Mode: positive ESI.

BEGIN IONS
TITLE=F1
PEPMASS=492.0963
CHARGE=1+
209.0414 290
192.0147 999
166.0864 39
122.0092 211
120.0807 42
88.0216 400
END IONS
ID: Tentative formulas, best first: C22H22NO10S+ (100% of fragment height). If C22H22NO10S+: assigned ions: 209.0414 C14H9S+, 192.0147 C5H6NO7+. Retention 0.6 min.

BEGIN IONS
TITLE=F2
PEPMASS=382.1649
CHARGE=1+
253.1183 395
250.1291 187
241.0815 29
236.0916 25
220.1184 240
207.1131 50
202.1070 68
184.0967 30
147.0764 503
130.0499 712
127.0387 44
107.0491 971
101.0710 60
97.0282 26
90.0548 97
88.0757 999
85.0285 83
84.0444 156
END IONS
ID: Tentative formulas, best first: C14H28N3O7S+ (96% of fragment height). If C14H28N3O7S+: peaks explained: 253.1183 C12H17N2O4+, 250.1291 C10H20NO6+, 220.1184 C9H18NO5+, 207.1131 C11H15N2O2+, 202.1070 C9H16NO4+, 147.0764 C5H11N2O3+, 130.0499 C5H8NO3+, 127.0387 C6H7O3+, 107.0491 C7H7O+, 101.0710 C4H9N2O+, 90.0548 C3H8NO2+, 88.0757 C4H10NO+, 85.0285 C4H5O2+, 84.0444 C4H6NO+. Retention 0.6 min.

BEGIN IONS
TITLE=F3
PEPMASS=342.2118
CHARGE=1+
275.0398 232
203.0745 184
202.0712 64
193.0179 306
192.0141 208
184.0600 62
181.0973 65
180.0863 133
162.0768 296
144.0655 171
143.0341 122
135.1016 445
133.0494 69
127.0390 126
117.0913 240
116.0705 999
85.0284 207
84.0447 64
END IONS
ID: Fragments with one fitting formula: 135.1016 C6H15O3+, 127.0390 C6H7O3+, 117.0913 C6H13O2+, 116.0705 C5H10NO2+, 85.0284 C4H5O2+, 84.0447 C4H6NO+. Retention 0.6 min.

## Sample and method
Species: Cucumis melo and Bacillus subtilis
MS platform: Q Exactive
Preparation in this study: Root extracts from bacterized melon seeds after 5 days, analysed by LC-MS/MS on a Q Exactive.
Run details: strain: FZB42; setting: root position: inicio; time: 5 days; material: seed root
Study: Bacterized roots 3
